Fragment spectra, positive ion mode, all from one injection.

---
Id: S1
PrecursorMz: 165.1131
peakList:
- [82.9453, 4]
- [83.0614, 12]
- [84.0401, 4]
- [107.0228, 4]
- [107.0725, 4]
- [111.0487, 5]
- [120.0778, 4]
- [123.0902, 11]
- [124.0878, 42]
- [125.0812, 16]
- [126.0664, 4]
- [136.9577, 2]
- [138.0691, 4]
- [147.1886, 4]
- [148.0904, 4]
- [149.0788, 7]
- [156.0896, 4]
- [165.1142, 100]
Ion formula C8H13N4+; adduct and structure open. This scan alone may not settle the call. Eluted at 595 s.

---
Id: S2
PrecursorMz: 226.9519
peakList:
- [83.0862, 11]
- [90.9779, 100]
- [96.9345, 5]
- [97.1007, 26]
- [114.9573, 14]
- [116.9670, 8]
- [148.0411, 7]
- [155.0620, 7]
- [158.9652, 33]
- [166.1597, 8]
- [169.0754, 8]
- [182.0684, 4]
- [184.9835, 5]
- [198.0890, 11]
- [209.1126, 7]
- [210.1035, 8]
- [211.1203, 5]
Likely salt cluster ion: C3HO4F3Na3+. This scan alone may not settle the call. Estimated probability 0.95. Eluted at 599 s.

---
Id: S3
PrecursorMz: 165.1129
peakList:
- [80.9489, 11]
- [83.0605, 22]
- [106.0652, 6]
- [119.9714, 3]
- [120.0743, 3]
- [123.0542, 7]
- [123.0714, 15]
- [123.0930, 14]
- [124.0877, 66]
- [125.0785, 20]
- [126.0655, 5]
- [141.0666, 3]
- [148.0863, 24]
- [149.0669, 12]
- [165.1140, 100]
Ion formula C8H13N4+; adduct and structure open. This scan alone may not settle the call. Estimated probability 0.90. Eluted at 592 s.

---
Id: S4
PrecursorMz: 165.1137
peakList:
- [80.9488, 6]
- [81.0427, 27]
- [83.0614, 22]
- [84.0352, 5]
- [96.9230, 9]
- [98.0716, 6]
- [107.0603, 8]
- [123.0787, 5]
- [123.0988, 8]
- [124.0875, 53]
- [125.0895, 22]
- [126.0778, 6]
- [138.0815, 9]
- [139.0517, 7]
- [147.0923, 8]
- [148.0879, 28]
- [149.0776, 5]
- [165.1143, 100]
Best ion formula, uncertain: C8H13N4+. Eluted at 596 s.

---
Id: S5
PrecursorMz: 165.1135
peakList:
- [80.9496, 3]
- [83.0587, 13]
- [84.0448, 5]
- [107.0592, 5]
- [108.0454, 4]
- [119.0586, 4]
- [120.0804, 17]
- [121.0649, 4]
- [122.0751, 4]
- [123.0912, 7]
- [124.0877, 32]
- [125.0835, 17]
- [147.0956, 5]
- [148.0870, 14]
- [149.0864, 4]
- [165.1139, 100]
Ion formula C8H13N4+; adduct and structure open. This scan alone may not settle the call. Eluted at 594 s.

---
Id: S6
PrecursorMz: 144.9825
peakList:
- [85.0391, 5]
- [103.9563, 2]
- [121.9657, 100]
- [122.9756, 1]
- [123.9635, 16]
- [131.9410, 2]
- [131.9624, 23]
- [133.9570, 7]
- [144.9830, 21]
Reads as inorganic or metal-containing ion. Estimated probability 0.80. Eluted at 599 s.

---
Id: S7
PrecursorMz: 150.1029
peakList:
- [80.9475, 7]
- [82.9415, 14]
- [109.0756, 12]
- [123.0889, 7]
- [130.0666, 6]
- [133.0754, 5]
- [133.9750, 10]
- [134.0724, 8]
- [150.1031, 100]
Best ion formula, uncertain: C8H12N3+. This scan alone may not settle the call. Eluted at 596 s.

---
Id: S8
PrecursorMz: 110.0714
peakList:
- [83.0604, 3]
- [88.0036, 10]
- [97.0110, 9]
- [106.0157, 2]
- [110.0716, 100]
C5H8N3+; most likely C5H7N3 as [M+H]+. No structure assigned. Eluted at 600 s.

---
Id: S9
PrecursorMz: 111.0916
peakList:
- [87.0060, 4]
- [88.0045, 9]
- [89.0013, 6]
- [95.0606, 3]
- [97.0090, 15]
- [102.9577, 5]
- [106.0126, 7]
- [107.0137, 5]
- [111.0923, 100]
Best ion formula, uncertain: C6H11N2+. This scan alone may not settle the call. Eluted at 600 s.

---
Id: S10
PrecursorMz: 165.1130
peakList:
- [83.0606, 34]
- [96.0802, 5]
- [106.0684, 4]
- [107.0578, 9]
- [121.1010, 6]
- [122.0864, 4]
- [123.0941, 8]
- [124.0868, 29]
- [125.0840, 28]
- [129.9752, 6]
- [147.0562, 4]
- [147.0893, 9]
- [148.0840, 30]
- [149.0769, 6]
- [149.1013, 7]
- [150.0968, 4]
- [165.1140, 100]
Ion formula C8H13N4+; adduct and structure open. This scan alone may not settle the call. Eluted at 599 s.

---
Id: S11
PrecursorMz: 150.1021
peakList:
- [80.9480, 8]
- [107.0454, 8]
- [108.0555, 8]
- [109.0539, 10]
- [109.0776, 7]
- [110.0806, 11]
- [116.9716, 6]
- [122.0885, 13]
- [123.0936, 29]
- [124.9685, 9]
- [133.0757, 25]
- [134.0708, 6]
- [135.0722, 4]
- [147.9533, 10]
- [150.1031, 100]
Ion formula C8H12N3+; adduct and structure open. This scan alone may not settle the call. Eluted at 597 s.

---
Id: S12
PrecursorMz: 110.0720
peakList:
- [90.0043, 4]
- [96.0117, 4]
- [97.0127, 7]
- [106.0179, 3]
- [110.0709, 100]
Ion formula C5H8N3+; adduct and structure open. This scan alone may not settle the call. Eluted at 599 s.

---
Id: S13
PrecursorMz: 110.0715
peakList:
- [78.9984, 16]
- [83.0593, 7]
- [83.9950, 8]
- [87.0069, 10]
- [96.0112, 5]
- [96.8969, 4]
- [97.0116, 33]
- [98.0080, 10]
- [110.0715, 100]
Best ion formula, uncertain: C5H8N3+. This scan alone may not settle the call. Eluted at 592 s.

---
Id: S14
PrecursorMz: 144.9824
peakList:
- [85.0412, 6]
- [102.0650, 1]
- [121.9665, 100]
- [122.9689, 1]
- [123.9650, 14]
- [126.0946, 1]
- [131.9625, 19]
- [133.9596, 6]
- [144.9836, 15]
Reads as inorganic or metal-containing ion. Estimated probability 0.80. Eluted at 600 s.

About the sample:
Organism listed for the study: Homo sapiens
Acquired on: maXis
Study design: Culture supernatant extracts of human microbiome project bacterial isolates were profiled by LC-MS. Isolates were grown aerobically or anaerobically in different media (BHI, RCM, TSB), with blanks and QC included.
Sample: extract: SPE, 100% methanol elution; material: culture supernatant; medium: tryptic soy broth; method: C18 reverse phase, positive ESI, maXis Impact HD; strain: Coprobacillus sp. 8 2 54BFAA; setting: anaerobic
Dataset: HMP cultures full set
